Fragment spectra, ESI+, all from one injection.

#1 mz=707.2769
121.098:7 201.103:5 223.088:7 335.940:6 337.066:5 337.122:11 337.161:5 351.175:10 365.030:5 365.068:8[C20H13O7+] 365.135:100 366.060:6 366.086:5 366.133:32 367.104:6[C17H19O9+] 367.146:16 385.105:4 391.209:5 393.262:6 395.065:7 395.354:8 407.055:6 408.079:9 409.037:5 453.278:6 579.931:10 582.964:5
Result: [2M+Na]+ of C20H22O5, probably Di(propylene glycol) dibenzoate, CC(COCC(C)OC(=O)c1ccccc1)OC(=O)c1ccccc1. This ion alone may not settle the call. RT = 442 s

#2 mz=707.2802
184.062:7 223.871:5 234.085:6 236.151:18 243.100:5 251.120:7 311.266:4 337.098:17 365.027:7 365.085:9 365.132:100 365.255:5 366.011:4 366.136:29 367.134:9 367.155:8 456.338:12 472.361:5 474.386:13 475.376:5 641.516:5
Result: Tentatively Di(propylene glycol) dibenzoate, CC(COCC(C)OC(=O)c1ccccc1)OC(=O)c1ccccc1 (C20H22O5, [2M+Na]+). This ion alone may not settle the call. RT = 496 s

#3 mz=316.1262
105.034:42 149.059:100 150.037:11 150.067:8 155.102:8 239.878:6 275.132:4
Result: Tentatively Diethylene glycol dibenzoate, O=C(OCCOCCOC(=O)c1ccccc1)c1ccccc1 (C18H18O5, [M+H]+). What was isolated is the M+1 isotope of that ion. RT = 388 s

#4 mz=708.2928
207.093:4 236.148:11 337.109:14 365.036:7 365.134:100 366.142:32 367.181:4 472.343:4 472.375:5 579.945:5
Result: Formula candidates: C31H50NO15S+ (86% of fragment height). RT = 514 s

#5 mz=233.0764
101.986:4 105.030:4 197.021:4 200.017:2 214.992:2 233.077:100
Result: Composition C11H14NaO4+; not identified further. This ion alone may not settle the call. RT = 331 s

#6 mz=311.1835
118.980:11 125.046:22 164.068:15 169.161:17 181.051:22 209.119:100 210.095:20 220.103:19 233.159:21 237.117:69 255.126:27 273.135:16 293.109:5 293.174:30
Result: Tentative composition C17H27O5+. The call may need more than this one scan. RT = 292 s

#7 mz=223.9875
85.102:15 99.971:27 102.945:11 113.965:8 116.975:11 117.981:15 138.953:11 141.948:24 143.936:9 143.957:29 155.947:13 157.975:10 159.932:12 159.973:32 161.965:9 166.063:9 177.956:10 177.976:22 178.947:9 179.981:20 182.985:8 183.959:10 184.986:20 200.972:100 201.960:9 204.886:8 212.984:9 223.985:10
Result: Likely inorganic or metal-containing ion. A better scan would help confirm this. RT = 598 s

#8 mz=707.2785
223.930:4 254.088:5 323.159:5[C19H24NaO3+] 324.228:5 337.101:12 338.066:5 365.057:13 365.139:100 366.134:20 367.136:8 474.305:5 647.519:4 688.118:4
Result: Tentatively Di(propylene glycol) dibenzoate, CC(COCC(C)OC(=O)c1ccccc1)OC(=O)c1ccccc1 (C20H22O5, [2M+Na]+). This ion alone may not settle the call. RT = 591 s

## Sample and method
Instrument: maXis
This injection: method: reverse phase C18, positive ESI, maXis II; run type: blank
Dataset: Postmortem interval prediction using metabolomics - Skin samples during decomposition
